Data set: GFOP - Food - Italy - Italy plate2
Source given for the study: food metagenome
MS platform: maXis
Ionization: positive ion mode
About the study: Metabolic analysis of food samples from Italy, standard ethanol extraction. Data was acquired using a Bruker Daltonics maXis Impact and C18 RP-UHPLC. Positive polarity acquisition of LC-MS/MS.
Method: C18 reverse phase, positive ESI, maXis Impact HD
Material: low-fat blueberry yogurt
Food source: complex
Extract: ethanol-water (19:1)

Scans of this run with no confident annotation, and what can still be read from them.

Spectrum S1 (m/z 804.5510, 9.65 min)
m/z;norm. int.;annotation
86.097;55;C5H12N+
146.981;819;C2H5NaO4P+
147.985;25;
164.992;26;
184.073;265;
185.075;18;
283.997;21;
463.220;41;C23H37NaO6P+
467.253;34;C23H41NaO6P+
599.503;302;C39H67O4+
600.505;114;
601.513;25;
621.485;788;
622.489;325;
623.492;62;
745.478;664;C41H71NaO8P+ (C3H9N lost)
746.482;307;
747.483;61;
804.551;999;C44H80NNaO8P+ precursor
Best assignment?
A weak lead: PC 36:4, C44H80NO8P, [M+Na]+.

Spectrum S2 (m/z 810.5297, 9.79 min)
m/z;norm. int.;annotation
95.086;53;C7H11+
146.982;250;
184.073;442;
185.073;87;
207.998;279;
341.305;333;C21H41O3+
342.308;76;
372.258;65;
500.312;86;C26H47NO6P+
504.349;110;
505.345;61;C30H50O4P+
601.513;106;
623.496;124;
624.500;71;
625.518;999;C41H69O4+
626.526;454;C37H73NO4P+
627.528;88;
669.547;55;
747.486;71;
748.483;82;
806.556;106;
807.564;161;
Identity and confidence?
Likely formula C44H76NO10P ([M+H]+, ion C44H77NO10P+). Class: Glycerophospholipids.

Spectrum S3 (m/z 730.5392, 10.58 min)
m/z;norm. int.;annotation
86.095;33;
95.087;58;
97.101;36;
109.097;35;
146.983;57;
184.072;236;
253.250;40;
263.238;114;
337.279;40;
380.429;33;
544.502;102;
545.515;54;
589.519;999;C38H69O4+
590.522;518;
591.526;97;
603.536;105;C39H71O4+
604.541;38;
668.499;128;C38H71NO6P+ (C2H6O2 lost)
669.504;91;
727.476;39;
727.575;44;
728.576;39;
Identity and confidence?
Ion formula C40H77NO8P+; adduct and structure open. A better scan would help confirm this.

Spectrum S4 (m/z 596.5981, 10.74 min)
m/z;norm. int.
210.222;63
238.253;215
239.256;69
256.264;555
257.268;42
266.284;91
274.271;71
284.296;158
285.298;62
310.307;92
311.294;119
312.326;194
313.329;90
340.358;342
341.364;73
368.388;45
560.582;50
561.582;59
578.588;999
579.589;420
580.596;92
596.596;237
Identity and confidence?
Ion formula C38H78NO3+; adduct and structure open.

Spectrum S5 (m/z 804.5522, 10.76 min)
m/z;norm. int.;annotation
120.967;62;
146.982;453;
184.073;999;
206.019;85;
207.999;516;
284.001;82;
463.226;37;
522.524;48;C34H68NO2+
599.508;154;
600.513;63;
601.519;178;C39H69O4+
621.484;363;C34H70O7P+
622.483;204;C40H64NO4+
623.500;127;C34H72O7P+
721.467;39;
745.478;294;C43H70O8P+ (C3H9N lost)
746.472;135;C42H69NO8P+ (C4H10 lost)
801.549;250;
802.549;191;
804.549;430;C46H79NO8P+ precursor
What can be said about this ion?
Likely the lipid PC 38:7 (C46H78NO8P, [M+H]+).

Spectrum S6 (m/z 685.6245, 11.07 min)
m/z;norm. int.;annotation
105.069;111;C8H9+
106.073;26;
131.086;49;C10H11+
355.300;62;
356.303;22;
367.302;41;
384.326;616;C26H42NO+
385.330;210;
386.341;999;C26H44NO+
387.345;269;
388.348;39;
401.351;155;C26H45N2O+
402.357;55;
403.371;182;
404.367;54;
530.522;26;
667.611;160;C44H79N2O2+ (H2O lost)
668.617;69;
669.623;22;
Annotation?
Ion formula probably C44H81N2O3+.
Structure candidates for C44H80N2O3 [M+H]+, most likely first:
26% CCCCCCCCCCCCCCCCCC(=O)NCc1cccc(CNC(=O)CCCCCCCCCCC(O)CCCCCC)c1
74% not listed
